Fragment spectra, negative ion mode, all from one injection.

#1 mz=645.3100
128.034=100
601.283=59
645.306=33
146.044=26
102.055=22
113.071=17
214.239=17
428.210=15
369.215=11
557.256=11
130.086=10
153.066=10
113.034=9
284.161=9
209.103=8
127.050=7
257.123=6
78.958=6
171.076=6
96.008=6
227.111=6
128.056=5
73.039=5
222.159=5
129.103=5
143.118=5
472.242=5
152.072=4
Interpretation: Small ions: 128.034 C5H6NO3-, 102.055 C4H8NO2-, 73.039 C2H5N2O-. No confident formula. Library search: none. RT 3.0 min. Collision energy 40.

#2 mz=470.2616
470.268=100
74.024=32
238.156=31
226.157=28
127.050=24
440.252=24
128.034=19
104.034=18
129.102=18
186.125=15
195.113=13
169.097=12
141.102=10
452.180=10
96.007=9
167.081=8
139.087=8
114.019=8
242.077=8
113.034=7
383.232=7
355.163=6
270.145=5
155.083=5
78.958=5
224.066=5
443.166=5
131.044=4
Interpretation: Small ions: 128.034 C5H6NO3-, 114.019 C4H4NO3-, 104.034 C3H6NO3-, 74.024 C2H4NO2-. No confident formula. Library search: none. RT 3.0 min. Collision energy 40.

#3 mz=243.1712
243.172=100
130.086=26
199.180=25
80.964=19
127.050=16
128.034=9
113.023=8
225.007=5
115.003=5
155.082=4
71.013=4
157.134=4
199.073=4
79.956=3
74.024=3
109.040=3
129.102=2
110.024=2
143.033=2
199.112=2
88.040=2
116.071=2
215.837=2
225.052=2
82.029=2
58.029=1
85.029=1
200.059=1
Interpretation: Losses from the precursor: CO2 to 199.180. Small ions: 157.134 C8H17N2O-, 116.071 C5H10NO2-, 113.023 C5H5O3-, 88.040 C3H6NO2-, 85.029 C4H5O2-, 82.029 C4H4NO-, 74.024 C2H4NO2-, 71.013 C3H3O2-, 58.029 C2H4NO-. No confident formula. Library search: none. RT 3.0 min. Collision energy 40.

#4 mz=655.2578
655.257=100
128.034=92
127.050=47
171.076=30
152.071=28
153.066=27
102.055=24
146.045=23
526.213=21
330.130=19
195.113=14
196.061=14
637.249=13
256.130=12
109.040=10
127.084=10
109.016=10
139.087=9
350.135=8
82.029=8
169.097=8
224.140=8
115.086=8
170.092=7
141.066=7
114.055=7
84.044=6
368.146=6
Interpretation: C27H39N6O13-; most likely C27H40N6O13 as [M-H]-. No structure assigned. Confidence 0.82. RT 3.0 min. Collision energy 40.
Ranked candidates for C27H40N6O13 [M-H]-: CC(C)C(NC(=O)C(CC(=O)O)NC(=O)C1CCC(=O)N1)C(=O)N1CCCC1C(=O)NC(CO)C(=O)NC(CCC(=O)O)C(=O)O (in silico) (0.11) | other (0.89)
Annotated peaks: 655.257 precursor | 195.113 C10H15N2O2- | 171.076 C7H11N2O3- | 170.092 C7H12N3O2- | 169.097 C8H13N2O2- | 153.066 C7H9N2O2- | 152.071 C8H10NO2- | 141.066 C6H9N2O2- | 139.087 C7H11N2O- | 128.034 C5H6NO3- | 127.050 C5H7N2O2- | 115.086 C5H11N2O- | 114.055 C5H8NO2- | 109.040 C5H5N2O- | 102.055 C4H8NO2- | 84.044 C4H6NO- | 82.029 C4H4NO-

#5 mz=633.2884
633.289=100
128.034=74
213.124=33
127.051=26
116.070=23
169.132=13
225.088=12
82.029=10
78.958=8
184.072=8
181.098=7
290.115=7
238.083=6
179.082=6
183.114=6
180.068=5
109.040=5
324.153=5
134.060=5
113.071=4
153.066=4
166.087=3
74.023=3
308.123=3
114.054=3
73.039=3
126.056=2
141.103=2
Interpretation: C29H41N6O10-; most likely C29H42N6O10 as [M-H]-. No structure assigned. Confidence 0.86. RT 3.0 min. Collision energy 40.
Ranked candidates for C29H42N6O10 [M-H]-: CC(C)C(NC(=O)C1CCCN1C(=O)C(CCC(=O)O)NC(=O)C(CCC(N)=O)NC(=O)C(N)Cc1ccc(O)cc1)C(=O)O (in silico) (0.14) | other (0.86)
Annotated peaks: 633.289 precursor | 324.153 C15H22N3O5- | 213.124 C10H17N2O3- | 184.072 C7H10N3O3- | 183.114 C9H15N2O2- | 181.098 C9H13N2O2- | 179.082 C9H11N2O2- | 169.132 C9H17N2O- | 166.087 C9H12NO2- | 153.066 C7H9N2O2- | 134.060 C8H8NO- | 128.034 C5H6NO3- | 127.051 C5H7N2O2- | 116.070 C5H10NO2- | 113.071 C5H9N2O- | 109.040 C5H5N2O- | 82.029 C4H4NO- | 74.023 C2H4NO2-

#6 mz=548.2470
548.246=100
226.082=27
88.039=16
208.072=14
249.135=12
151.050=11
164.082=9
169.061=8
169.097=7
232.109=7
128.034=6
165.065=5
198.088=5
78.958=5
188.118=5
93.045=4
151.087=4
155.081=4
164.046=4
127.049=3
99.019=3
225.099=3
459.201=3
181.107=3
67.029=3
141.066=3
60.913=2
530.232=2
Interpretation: Small ions: 88.039 C3H6NO2-, 67.029 C3H3N2-. No confident formula. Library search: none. RT 3.0 min. Collision energy 40.

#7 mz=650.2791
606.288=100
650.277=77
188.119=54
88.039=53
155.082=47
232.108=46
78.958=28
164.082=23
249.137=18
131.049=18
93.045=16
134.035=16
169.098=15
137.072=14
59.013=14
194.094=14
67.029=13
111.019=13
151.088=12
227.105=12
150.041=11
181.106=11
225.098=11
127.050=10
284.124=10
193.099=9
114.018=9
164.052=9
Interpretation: Losses from the precursor: CO2 to 606.288. Small ions: 114.018 C4H4NO3-, 88.039 C3H6NO2-, 67.029 C3H3N2-, 59.013 C2H3O2-. No confident formula. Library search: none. RT 3.0 min. Collision energy 40.

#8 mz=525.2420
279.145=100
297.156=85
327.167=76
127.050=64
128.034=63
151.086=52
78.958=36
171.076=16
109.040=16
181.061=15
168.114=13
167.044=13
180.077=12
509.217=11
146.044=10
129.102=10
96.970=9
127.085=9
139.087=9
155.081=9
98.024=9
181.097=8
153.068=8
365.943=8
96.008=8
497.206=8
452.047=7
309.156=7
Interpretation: Small ions: 128.034 C5H6NO3-, 98.024 C4H4NO2-, 96.008 C4H2NO2-. No confident formula. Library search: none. RT 3.0 min. Collision energy 40.
